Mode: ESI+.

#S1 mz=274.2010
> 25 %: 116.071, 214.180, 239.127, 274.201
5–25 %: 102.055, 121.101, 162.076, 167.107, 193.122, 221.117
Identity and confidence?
[M+H]+ of C14H27NO4; a weak lead is CCCCCC(CC)NC(C(=O)O)C(C)OC(C)=O or something close to it. (p = 0.53). Retention time: 5.0 min.
Candidates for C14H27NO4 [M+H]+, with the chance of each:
  CCCCCC(CC)NC(C(=O)O)C(C)OC(C)=O 14%
  3-[2-carboxyethyl(octyl)amino]propanoic acid, CCCCCCCCN(CCC(=O)O)CCC(=O)O 4%
  other 82%
Peak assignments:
  102.055 = C4H8NO2+
  116.071 = C5H10NO2+
  121.101 = C9H13+
  162.076 = C6H12NO4+
  193.122 = C12H17O2+
  214.180 = C12H24NO2+
  274.201 = precursor

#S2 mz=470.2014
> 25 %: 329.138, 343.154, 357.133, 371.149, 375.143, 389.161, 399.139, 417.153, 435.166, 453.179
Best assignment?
Likely formula C22H28O10 ([M+NH4]+, ion C22H32NO10+). (p = 0.95). Retention time: 5.0 min.
Peak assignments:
  329.138 = C19H21O5+
  343.154 = C20H23O5+
  357.133 = C20H21O6+
  371.149 = C21H23O6+
  375.143 = C20H23O7+
  389.161 = C21H25O7+

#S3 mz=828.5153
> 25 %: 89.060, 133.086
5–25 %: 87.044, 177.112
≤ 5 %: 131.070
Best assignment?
[M+NH4]+ of C36H74O19; best candidate, uncertain: OCCOCCOCCOCCOCCOCCOCCOCCOCCOCCOCCOCCOCCOCCOCCOCCOCCOCCO. Class: Organooxygen compounds. (p = 0.70). Retention time: 5.0 min.
Candidates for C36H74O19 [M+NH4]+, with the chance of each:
  OCCOCCOCCOCCOCCOCCOCCOCCOCCOCCOCCOCCOCCOCCOCCOCCOCCOCCO 70%
  other 30%
Peak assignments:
  87.044 = C4H7O2+
  89.060 = C4H9O2+
  131.070 = C6H11O3+
  133.086 = C6H13O3+
  177.112 = C8H17O4+

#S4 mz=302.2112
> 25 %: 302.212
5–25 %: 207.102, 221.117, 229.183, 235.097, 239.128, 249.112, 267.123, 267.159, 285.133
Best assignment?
No annotation. Retention time: 5.1 min.

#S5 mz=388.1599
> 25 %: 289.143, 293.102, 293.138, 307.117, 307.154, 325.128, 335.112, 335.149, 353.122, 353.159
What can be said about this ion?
Likely formula C17H22O9 ([M+NH4]+, ion C17H26NO9+). Class: Prenol lipids. (p = 0.98). Retention time: 5.1 min.
Peak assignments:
  293.102 = C15H17O6+
  293.138 = C16H21O5+
  307.117 = C16H19O6+
  325.128 = C16H21O7+
  335.112 = C17H19O7+
  353.122 = C17H21O8+

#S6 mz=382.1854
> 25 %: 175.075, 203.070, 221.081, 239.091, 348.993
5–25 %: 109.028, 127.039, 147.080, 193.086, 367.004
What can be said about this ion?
Likely formula C19H24O7 ([M+NH4]+, ion C19H28NO7+). (p = 0.83). Retention time: 5.1 min.
Peak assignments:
  109.028 = C6H5O2+
  127.039 = C6H7O3+
  147.080 = C10H11O+
  175.075 = C11H11O2+
  193.086 = C11H13O3+
  203.070 = C12H11O3+
  221.081 = C12H13O4+
  239.091 = C12H15O5+

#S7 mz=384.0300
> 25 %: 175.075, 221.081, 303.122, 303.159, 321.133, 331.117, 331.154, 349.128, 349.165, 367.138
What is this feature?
No annotation. Retention time: 5.1 min.

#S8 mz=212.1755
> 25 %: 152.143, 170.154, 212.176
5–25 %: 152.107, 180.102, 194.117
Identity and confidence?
Likely formula C11H21N3O ([M+H]+, ion C11H22N3O+). (p = 0.80). Retention time: 5.1 min.
Peak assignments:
  152.107 = C9H14NO+
  152.143 = C10H18N+
  170.154 = C10H20NO+
  212.176 = precursor

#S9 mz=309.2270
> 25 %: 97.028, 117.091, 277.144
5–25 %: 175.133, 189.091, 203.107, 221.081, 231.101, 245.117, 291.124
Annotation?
Likely formula C15H32O6 ([M+H]+, ion C15H33O6+). Much of the strong signal is not assigned to this ion. Retention time: 5.3 min.

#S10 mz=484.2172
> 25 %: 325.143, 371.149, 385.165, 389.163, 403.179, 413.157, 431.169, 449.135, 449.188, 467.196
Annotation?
Composition C23H34NO10+; not identified further. (p = 0.95). Retention time: 5.4 min.
Peak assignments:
  325.143 = C20H21O4+
  371.149 = C21H23O6+
  385.165 = C22H25O6+
  431.169 = C23H27O8+

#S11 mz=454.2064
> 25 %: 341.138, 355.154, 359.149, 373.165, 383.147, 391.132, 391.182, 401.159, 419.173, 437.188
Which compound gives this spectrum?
Likely formula C22H28O9 ([M+NH4]+, ion C22H32NO9+). Retention time: 5.4 min.

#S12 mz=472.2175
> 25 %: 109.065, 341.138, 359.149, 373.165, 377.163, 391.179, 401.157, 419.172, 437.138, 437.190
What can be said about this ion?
Composition C22H34NO10+; not identified further. (p = 0.97). Retention time: 5.5 min.
Peak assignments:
  109.065 = C7H9O+
  341.138 = C20H21O5+
  359.149 = C20H23O6+
  373.165 = C21H25O6+

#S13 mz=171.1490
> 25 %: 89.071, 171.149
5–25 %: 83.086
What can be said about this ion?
Likely formula C9H18N2O ([M+H]+, ion C9H19N2O+). (p = 0.93). Retention time: 5.5 min.
Candidates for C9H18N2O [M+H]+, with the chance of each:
  2-amino-N-cyclohexylpropanamide, CC(N)C(=O)NC1CCCCC1 8%
  2-(methylamino)-N-(1-methylcyclopentyl)acetamide, CNCC(=O)NC1(C)CCCC1 4%
  1-Cyclohexyl-3-ethylurea, CCNC(=O)NC1CCCCC1 4%
  other 84%
Peak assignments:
  83.086 = C6H11+
  89.071 = C3H9N2O+
  171.149 = precursor

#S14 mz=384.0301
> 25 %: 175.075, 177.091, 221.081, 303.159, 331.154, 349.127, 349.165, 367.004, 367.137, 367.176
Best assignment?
Precursor loses NH3 to 367.004. Retention time: 5.5 min.

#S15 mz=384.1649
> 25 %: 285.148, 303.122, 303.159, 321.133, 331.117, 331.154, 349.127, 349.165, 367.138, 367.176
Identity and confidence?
Likely formula C18H22O8 ([M+NH4]+, ion C18H26NO8+). (p = 0.98). Retention time: 5.5 min.
Peak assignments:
  303.122 = C17H19O5+
  321.133 = C17H21O6+
  331.117 = C18H19O6+
  349.127 = C18H21O7+

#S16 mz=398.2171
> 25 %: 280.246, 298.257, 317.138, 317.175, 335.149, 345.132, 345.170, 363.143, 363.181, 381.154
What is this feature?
Likely formula C20H28O7 ([M+NH4]+, ion C20H32NO7+). (p = 0.85). Retention time: 5.7 min.
Peak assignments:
  317.138 = C18H21O5+
  317.175 = C19H25O4+
  335.149 = C18H23O6+
  345.170 = C20H25O5+
  363.181 = C20H27O6+

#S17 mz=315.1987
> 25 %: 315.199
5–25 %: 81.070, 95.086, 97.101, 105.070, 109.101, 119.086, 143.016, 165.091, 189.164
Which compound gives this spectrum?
By mass alone: 109.101 C8H13+, 105.070 C8H9+, 97.101 C7H13+, 95.086 C7H11+, 81.070 C6H9+. Candidate ion formulas, none certain: C17H31O3S+ 0.37. Retention time: 5.7 min.

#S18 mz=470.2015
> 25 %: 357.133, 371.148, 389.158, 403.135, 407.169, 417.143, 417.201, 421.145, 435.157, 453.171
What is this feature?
Likely formula C22H28O10 ([M+NH4]+, ion C22H32NO10+). (p = 0.94). Retention time: 5.9 min.
Peak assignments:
  357.133 = C20H21O6+
  371.148 = C21H23O6+
  389.158 = C21H25O7+
  407.169 = C21H27O8+

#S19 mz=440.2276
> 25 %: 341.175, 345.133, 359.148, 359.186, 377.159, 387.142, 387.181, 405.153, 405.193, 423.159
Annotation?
Likely formula C22H30O8 ([M+NH4]+, ion C22H34NO8+). (p = 0.94). Retention time: 5.9 min.
Peak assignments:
  341.175 = C21H25O4+
  345.133 = C19H21O6+
  359.148 = C20H23O6+
  359.186 = C21H27O5+
  377.159 = C20H25O7+
  387.181 = C22H27O6+

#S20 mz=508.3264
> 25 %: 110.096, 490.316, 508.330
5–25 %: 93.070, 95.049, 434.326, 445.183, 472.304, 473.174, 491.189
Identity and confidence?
Likely formula C28H45NO7 ([M+H]+, ion C28H46NO7+). (p = 0.84). Retention time: 5.9 min.
Peak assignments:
  93.070 = C7H9+
  95.049 = C6H7O+
  110.096 = C7H12N+
  434.326 = C26H44NO4+
  490.316 = C28H44NO6+
  508.330 = precursor

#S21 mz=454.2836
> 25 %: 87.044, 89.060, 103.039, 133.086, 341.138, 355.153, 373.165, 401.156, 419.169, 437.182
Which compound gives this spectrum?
By mass alone: 133.086 C6H13O3+, 103.039 C4H7O3+, 89.060 C4H9O2+, 87.044 C4H7O2+. Retention time: 5.9 min.

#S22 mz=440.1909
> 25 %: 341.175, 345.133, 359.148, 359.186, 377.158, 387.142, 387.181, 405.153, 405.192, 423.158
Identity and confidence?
Likely formula C21H26O9 ([M+NH4]+, ion C21H30NO9+). (p = 0.95). Retention time: 5.9 min.
Peak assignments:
  345.133 = C19H21O6+
  359.148 = C20H23O6+

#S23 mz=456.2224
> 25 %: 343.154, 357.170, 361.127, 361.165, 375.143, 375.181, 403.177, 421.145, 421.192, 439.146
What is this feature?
Composition C22H34NO9+; not identified further. A better scan would help confirm this. Retention time: 6.0 min.

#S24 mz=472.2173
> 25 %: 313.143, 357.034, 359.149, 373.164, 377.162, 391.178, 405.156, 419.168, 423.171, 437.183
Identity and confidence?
Likely formula C22H30O10 ([M+NH4]+, ion C22H34NO10+). (p = 0.95). Retention time: 6.0 min.
Peak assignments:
  313.143 = C19H21O4+
  359.149 = C20H23O6+
  373.164 = C21H25O6+

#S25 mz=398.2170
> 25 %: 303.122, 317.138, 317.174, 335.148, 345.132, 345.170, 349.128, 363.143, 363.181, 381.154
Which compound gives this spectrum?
Likely formula C20H28O7 ([M+NH4]+, ion C20H32NO7+). (p = 0.99). Retention time: 6.0 min.
Peak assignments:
  303.122 = C17H19O5+
  317.138 = C18H21O5+
  317.174 = C19H25O4+
  335.148 = C18H23O6+
  345.170 = C20H25O5+
  363.181 = C20H27O6+

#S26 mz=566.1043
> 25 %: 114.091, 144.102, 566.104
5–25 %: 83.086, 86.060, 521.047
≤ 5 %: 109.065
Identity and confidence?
By mass alone: 144.102 C7H14NO2+, 114.091 C6H12NO+, 86.060 C4H8NO+, 83.086 C6H11+. Retention time: 6.0 min.

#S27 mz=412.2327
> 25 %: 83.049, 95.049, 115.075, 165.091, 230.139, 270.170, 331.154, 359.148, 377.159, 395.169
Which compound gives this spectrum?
Tentative composition C21H34NO7+. (p = 0.75). Retention time: 6.1 min.
Peak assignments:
  83.049 = C5H7O+
  95.049 = C6H7O+
  115.075 = C6H11O2+
  165.091 = C10H13O2+
  230.139 = C11H20NO4+
  270.170 = C14H24NO4+
  331.154 = C19H23O5+

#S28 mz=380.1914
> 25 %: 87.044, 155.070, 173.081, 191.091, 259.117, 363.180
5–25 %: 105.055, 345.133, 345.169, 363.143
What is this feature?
[M+NH4]+ of C16H26O9; best candidate, uncertain: CC(O)CC(=O)OC(C)CC(=O)OC(C)CC(=O)OC(C)CC(=O)O. Class: Carboxylic acids and derivatives. (p = 0.69). Retention time: 6.1 min.
Candidates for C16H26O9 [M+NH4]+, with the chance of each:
  CC(O)CC(=O)OC(C)CC(=O)OC(C)CC(=O)OC(C)CC(=O)O 69%
  other 31%
Peak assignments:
  87.044 = C4H7O2+
  105.055 = C4H9O3+
  155.070 = C8H11O3+
  173.081 = C8H13O4+
  191.091 = C8H15O5+
  259.117 = C12H19O6+

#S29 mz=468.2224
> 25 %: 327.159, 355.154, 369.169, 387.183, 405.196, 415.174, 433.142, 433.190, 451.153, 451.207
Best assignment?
Likely formula C23H30O9 ([M+NH4]+, ion C23H34NO9+). Retention time: 6.2 min.

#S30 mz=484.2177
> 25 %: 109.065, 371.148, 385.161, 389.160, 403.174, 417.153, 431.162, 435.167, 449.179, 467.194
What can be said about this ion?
Likely formula C23H30O10 ([M+NH4]+, ion C23H34NO10+). (p = 0.93). Retention time: 6.2 min.
Peak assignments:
  109.065 = C7H9O+
  371.148 = C21H23O6+
  389.160 = C21H25O7+
  403.174 = C22H27O7+
  417.153 = C22H25O8+

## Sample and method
Source given for the study: Ocean Environmental Samples
Mass spectrometer: Q Exactive
This injection: method: Q Exactive LC-MS
Dataset: 220420 PlumesBlooms EnvMetabOrbi
Keywords: Ocean
